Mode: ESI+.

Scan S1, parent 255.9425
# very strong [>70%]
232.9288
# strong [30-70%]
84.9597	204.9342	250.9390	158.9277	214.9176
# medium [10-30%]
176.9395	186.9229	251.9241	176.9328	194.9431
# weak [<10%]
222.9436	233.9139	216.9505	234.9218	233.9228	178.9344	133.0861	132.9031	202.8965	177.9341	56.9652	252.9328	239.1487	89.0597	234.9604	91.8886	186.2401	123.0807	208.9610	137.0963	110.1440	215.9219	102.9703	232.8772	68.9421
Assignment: Reads as inorganic or metal-containing ion. Eluted at 505 s.

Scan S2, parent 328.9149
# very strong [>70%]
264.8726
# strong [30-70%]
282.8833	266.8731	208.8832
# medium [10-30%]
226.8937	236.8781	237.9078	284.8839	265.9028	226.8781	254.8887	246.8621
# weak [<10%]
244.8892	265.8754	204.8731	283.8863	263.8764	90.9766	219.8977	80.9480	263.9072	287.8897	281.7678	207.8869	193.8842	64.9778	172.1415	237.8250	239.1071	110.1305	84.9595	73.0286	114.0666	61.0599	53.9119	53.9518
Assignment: Reads as inorganic or metal-containing ion. Eluted at 505 s.

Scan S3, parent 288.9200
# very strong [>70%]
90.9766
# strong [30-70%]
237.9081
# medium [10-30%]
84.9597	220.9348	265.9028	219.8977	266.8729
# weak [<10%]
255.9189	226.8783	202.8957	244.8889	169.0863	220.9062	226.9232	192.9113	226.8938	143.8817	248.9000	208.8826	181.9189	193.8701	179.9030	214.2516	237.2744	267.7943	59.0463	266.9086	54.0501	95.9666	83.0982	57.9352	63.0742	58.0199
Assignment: Reads as inorganic or metal-containing ion. Eluted at 506 s.

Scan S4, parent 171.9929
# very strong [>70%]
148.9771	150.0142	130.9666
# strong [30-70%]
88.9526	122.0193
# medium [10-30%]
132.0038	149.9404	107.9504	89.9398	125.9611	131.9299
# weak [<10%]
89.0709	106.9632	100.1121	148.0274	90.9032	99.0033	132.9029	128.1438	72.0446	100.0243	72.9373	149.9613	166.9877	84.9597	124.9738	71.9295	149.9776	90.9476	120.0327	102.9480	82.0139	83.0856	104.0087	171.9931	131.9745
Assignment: Reads as inorganic or metal-containing ion. Eluted at 507 s.

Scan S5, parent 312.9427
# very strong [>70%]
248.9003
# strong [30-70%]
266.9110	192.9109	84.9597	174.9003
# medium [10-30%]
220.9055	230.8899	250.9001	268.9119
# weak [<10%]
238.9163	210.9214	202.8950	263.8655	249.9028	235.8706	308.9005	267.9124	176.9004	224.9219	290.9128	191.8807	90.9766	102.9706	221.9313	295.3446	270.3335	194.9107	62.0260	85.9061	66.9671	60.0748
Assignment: Reads as inorganic or metal-containing ion. Eluted at 508 s.

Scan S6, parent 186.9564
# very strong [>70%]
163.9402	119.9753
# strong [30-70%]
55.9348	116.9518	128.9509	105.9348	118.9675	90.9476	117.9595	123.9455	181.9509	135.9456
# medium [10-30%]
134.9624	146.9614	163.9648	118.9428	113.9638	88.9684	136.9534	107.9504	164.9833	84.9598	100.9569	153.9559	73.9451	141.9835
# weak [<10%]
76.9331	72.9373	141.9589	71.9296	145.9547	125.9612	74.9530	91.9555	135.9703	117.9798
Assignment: Reads as inorganic or metal-containing ion. Eluted at 509 s.

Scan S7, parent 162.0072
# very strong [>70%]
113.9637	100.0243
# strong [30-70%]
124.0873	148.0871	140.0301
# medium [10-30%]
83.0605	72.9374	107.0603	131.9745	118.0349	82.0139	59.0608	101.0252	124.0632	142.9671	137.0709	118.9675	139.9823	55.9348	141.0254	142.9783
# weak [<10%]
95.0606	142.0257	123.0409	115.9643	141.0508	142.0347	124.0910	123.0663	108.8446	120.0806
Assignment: Reads as inorganic or metal-containing ion. This scan alone may not settle the call. Eluted at 509 s.

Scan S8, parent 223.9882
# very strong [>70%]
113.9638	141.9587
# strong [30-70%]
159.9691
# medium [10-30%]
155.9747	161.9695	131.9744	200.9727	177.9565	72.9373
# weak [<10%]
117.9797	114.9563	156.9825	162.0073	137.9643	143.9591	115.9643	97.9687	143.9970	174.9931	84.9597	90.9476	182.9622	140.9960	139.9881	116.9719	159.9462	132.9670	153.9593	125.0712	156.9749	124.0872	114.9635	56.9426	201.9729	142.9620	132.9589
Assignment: Reads as inorganic or metal-containing ion. Eluted at 509 s.

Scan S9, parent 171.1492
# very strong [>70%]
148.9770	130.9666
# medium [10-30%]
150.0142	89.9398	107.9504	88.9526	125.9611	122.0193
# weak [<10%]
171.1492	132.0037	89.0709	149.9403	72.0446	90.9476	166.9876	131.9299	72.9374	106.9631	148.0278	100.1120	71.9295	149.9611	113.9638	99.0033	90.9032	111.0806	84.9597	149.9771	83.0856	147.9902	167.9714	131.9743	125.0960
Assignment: Best ion formula, uncertain: C9H19N2O+. This scan alone may not settle the call. Some main peaks are unassigned, so the spectrum may be mixed. Eluted at 509 s.

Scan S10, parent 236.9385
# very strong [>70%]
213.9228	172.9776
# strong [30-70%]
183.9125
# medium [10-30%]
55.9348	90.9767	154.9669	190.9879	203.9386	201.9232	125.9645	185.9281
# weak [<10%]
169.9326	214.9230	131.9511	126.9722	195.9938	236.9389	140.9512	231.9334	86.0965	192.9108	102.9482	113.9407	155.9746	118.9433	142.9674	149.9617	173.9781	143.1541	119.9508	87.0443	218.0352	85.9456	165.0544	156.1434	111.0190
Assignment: Reads as inorganic or metal-containing ion. Eluted at 510 s.

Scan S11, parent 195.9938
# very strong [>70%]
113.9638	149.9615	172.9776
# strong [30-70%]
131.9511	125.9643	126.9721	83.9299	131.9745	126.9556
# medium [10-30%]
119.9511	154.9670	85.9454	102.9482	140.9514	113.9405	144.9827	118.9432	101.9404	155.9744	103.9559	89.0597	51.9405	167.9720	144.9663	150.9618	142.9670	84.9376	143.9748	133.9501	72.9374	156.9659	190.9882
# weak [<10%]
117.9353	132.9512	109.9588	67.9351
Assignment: Reads as inorganic or metal-containing ion. Eluted at 511 s.

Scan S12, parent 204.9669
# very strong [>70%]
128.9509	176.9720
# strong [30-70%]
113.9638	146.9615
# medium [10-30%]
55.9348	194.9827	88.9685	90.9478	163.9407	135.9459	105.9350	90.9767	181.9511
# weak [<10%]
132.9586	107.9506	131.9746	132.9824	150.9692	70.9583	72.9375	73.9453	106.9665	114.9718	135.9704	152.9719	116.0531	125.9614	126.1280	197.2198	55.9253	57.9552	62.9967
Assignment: Reads as inorganic or metal-containing ion. Eluted at 513 s.

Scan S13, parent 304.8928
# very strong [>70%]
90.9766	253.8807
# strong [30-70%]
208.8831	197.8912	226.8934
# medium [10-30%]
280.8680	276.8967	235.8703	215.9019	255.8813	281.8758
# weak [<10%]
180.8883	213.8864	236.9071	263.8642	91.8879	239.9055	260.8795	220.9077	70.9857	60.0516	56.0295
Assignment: Reads as inorganic or metal-containing ion. Eluted at 513 s.

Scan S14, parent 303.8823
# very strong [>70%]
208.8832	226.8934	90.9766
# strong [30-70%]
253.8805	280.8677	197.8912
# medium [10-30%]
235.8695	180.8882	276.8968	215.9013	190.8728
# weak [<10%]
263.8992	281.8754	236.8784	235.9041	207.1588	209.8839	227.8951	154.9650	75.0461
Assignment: Reads as inorganic or metal-containing ion. Eluted at 514 s.

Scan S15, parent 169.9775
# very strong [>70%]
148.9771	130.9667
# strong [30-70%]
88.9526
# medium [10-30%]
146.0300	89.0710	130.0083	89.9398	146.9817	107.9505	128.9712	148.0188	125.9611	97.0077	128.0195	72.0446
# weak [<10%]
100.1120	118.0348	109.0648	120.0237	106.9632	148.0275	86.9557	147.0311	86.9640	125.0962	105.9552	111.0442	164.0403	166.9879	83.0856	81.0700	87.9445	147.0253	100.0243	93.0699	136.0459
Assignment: Reads as inorganic or metal-containing ion. Eluted at 514 s.

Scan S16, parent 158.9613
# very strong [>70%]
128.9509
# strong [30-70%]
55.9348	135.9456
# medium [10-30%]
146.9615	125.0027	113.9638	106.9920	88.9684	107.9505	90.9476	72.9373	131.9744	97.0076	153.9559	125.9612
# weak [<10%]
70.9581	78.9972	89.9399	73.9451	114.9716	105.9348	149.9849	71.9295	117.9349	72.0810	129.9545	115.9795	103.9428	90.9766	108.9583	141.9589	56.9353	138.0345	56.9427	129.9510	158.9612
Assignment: Reads as inorganic or metal-containing ion. Eluted at 515 s.

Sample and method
Sample origin: Homo sapiens
Mass spectrometer: Q Exactive
Study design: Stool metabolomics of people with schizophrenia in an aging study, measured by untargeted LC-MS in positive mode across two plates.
Method: positive mode, Q Exactive
Clinical group: schizophrenia
Material: stool
Title: Schizophrenia and aging study
Repository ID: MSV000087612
